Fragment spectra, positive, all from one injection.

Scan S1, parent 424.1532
148.0758 100 C9H10NO+
60.0449 36 C2H6NO+
160.0430 34 C6H10NO2S+
192.0479 28 C10H10NOS+
392.1283 19 C18H22N3O5S+ loss of CH4O
215.0818 13 C12H11N2O2+
114.0009 12 C4H4NOS+
120.0808 11 C8H10N+
149.0796 10
91.0543 10 C7H7+
162.0916 9 C10H12NO+
164.0531 8 C9H10NS+
346.1227 7 C17H20N3O3S+ loss of C2H6O3
74.0603 7 C3H8NO+
174.0553 7 C10H8NO2+
73.0526 7
70.0655 7 C4H8N+
106.0654 7 C7H8N+
Call: Tentative composition C19H26N3O6S+. A better scan would help confirm this. RT = 116 s

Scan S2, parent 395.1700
209.0788 100 C9H11N3O3+•
106.0653 53 C7H8N+
395.1662 21
160.0427 15
350.1183 11
174.0560 11 C10H8NO2+
192.0480 10
210.0826 8
140.1435 7
176.1071 6 C11H14NO+
130.0688 6
58.0656 5 C3H8N+
107.0684 3
Call: Tentative composition C21H23N4O4+. RT = 107 s

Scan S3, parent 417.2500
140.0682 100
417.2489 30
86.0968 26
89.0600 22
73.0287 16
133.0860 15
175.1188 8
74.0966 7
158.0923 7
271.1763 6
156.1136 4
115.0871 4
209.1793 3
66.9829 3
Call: Tentative composition C22H33N4O4+. The call may need more than this one scan. RT = 64 s

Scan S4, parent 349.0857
259.0714 100 C13H11N2O4+ loss of C3H6OS
213.0655 69 C12H9N2O2+
146.0597 40 C9H8NO+
185.0712 37 C11H9N2O+
91.0544 31 C7H7+
241.0606 26 C13H9N2O3+
91.0212 11 C3H7OS+
158.0609 11 C10H8NO+
214.0689 7
215.0812 7 C12H11N2O2+
234.8828 6
113.9918 6
106.0657 5 C7H8N+
Call: Tentative composition C16H17N2O5S+. This ion alone may not settle the call. RT = 63 s

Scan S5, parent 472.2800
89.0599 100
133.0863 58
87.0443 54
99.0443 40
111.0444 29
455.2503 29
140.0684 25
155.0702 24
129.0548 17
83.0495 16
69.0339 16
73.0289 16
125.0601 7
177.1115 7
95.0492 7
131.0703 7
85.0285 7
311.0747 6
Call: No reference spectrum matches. Candidate ion formulas, none certain: C24H39N3NaO5+ (97% of fragment height). Low-mass fragments fit 133.0863 C6H13O3+, 129.0548 C6H9O3+, 125.0601 C7H9O2+, 111.0444 C6H7O2+, 99.0443 C5H7O2+, 89.0599 C4H9O2+, 87.0443 C4H7O2+, 85.0285 C4H5O2+, 83.0495 C5H7O+, 73.0289 C3H5O2+, 69.0339 C4H5O+. Often a marker: 133.0863 (polyethylene glycol unit), 89.0599 (polyethylene glycol unit); isomers are possible. RT = 114 s

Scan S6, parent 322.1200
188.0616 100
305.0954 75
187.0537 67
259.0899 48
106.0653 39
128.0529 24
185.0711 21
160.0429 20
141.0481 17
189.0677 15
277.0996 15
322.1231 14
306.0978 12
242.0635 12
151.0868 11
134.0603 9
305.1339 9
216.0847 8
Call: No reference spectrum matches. No confident formula. Neutral losses: CH3NO to 277.0996. Low-mass fragments fit 151.0868 C8H11N2O+, 106.0653 C7H8N+. RT = 110 s

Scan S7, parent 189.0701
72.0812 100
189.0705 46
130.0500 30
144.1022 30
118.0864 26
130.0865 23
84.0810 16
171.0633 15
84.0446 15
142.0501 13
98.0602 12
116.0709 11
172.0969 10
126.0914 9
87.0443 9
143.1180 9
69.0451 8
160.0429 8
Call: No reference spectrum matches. Candidate ion formulas, none certain: C7H13N2O2S+ (65% of fragment height). Low-mass fragments fit 130.0865 C6H12NO2+, 116.0709 C5H10NO2+, 98.0602 C5H8NO+, 87.0443 C4H7O2+, 84.0810 C5H10N+, 84.0446 C4H6NO+, 72.0812 C4H10N+, 69.0451 C3H5N2+. Often a marker: 84.0810 (lysine or pipecolate immonium); isomers are possible. RT = 22 s

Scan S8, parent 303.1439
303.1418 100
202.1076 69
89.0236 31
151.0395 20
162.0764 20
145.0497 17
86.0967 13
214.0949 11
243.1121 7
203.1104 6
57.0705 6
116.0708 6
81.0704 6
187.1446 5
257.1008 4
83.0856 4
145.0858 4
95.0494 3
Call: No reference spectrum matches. No confident formula. Low-mass fragments fit 116.0708 C5H10NO2+, 89.0236 C3H5O3+, 86.0967 C5H12N+, 83.0856 C6H11+, 81.0704 C6H9+, 57.0705 C4H9+. Often a marker: 86.0967 (leucine or isoleucine immonium); isomers are possible. RT = 39 s

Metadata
Source: Homo sapiens
Mass spectrometer: Q Exactive
Method: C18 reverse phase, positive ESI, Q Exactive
Time: day 7
Extract: ethanol-water (9:1)
Material: feces
Tags: SEED, untargeted metabolomics, fecal
Accession: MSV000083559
